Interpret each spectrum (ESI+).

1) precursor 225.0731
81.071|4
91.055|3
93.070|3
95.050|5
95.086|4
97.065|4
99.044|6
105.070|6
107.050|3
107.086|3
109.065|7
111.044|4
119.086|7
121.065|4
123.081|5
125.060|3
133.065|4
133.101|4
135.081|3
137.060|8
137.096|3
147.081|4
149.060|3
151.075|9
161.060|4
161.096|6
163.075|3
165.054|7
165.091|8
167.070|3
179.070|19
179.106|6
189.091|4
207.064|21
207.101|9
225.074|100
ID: Tentative composition C9H14NaO5+. RT 2.0 min.

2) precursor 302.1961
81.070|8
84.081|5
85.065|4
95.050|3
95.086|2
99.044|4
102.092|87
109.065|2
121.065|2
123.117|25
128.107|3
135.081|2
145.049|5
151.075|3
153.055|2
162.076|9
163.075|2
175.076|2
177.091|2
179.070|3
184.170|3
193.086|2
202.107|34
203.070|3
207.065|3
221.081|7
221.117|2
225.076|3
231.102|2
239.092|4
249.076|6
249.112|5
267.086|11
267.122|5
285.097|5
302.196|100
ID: [M+H]+ of C15H27NO5; a weak lead is CC1(C)CC(O)CC(C)(C)N1CCOC(=O)CCC(=O)O or something close to it. RT 1.9 min.
Possible structures for C15H27NO5 [M+H]+ (probability): CC1(C)CC(O)CC(C)(C)N1CCOC(=O)CCC(=O)O, p=0.27 | CC1(C)CC(OC(=O)CCC(=O)O)CC(C)(C)N1CCO, p=0.05 | something else, p=0.68

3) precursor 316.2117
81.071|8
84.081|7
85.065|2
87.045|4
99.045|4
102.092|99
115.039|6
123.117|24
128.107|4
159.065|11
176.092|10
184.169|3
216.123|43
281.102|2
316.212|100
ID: [M+H]+ of C16H29NO5; best candidate, uncertain: COC(=O)CCC(=O)OCCN1C(C)(C)CC(O)CC1(C)C. RT 1.9 min.
Possible structures for C16H29NO5 [M+H]+ (probability): COC(=O)CCC(=O)OCCN1C(C)(C)CC(O)CC1(C)C, p=0.62 | C=C(CC(=O)OC)OOCCN1C(C)(C)CC(O)CC1(C)C, p=0.07 | COC(=O)CCC(=O)OCCN1C(C)(C)CCC(O)C1(C)C, p=0.05 | something else, p=0.26

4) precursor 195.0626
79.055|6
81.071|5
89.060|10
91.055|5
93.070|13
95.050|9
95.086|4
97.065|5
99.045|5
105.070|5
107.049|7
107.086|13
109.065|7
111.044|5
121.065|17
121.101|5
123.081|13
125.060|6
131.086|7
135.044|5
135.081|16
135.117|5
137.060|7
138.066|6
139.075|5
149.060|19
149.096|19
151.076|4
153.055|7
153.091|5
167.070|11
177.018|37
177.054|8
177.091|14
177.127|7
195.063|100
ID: Tentative composition C8H12NaO4+. RT 1.9 min.

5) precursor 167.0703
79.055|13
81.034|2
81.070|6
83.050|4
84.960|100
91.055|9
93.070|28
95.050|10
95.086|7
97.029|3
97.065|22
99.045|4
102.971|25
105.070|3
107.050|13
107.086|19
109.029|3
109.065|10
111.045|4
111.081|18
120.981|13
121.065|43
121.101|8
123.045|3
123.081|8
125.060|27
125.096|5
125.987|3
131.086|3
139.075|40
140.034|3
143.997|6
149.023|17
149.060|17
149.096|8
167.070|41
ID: The ion is C9H11O3+. RT 2.0 min.

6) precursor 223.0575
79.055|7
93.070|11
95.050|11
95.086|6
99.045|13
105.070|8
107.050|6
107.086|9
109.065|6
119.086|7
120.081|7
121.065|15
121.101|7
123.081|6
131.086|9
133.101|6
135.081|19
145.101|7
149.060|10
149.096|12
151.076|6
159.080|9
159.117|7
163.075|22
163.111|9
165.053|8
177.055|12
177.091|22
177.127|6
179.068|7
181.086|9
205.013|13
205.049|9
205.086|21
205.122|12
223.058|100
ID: Mass differences fit H2O to 205.049, CO2 to 179.068. Small ions: 121.065 C8H9O+, 99.045 C5H7O2+, 95.050 C6H7O+. RT 1.9 min.

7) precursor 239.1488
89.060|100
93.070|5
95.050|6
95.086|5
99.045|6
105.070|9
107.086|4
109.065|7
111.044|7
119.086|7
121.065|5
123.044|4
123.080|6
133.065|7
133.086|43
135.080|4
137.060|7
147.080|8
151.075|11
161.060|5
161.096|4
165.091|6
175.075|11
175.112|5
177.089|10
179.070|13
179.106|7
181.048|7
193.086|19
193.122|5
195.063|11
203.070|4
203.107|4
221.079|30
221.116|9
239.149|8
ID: [M+H]+ of C10H22O6; a weak lead is pentaethylene glycol, OCCOCCOCCOCCOCCO or something close to it. RT 1.9 min.
Possible structures for C10H22O6 [M+H]+ (probability): pentaethylene glycol, OCCOCCOCCOCCOCCO, p=0.43 | something else, p=0.57

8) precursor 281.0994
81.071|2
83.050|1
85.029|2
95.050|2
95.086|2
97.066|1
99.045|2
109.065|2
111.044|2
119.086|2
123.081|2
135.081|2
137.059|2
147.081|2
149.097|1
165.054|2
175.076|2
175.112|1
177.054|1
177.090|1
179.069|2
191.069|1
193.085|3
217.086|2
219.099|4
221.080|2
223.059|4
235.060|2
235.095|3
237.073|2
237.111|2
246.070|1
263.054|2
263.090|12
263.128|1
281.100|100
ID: C12H18NaO6+; most likely C12H18O6 as [M+Na]+. No structure assigned. RT 1.9 min.

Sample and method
Study organism: Lingulodinium
Mass spectrometer: Q Exactive
Method: positive mode
Setting: coastal pier, red tide bloom
Material: sea spray aerosol (PPL extracted)
Project: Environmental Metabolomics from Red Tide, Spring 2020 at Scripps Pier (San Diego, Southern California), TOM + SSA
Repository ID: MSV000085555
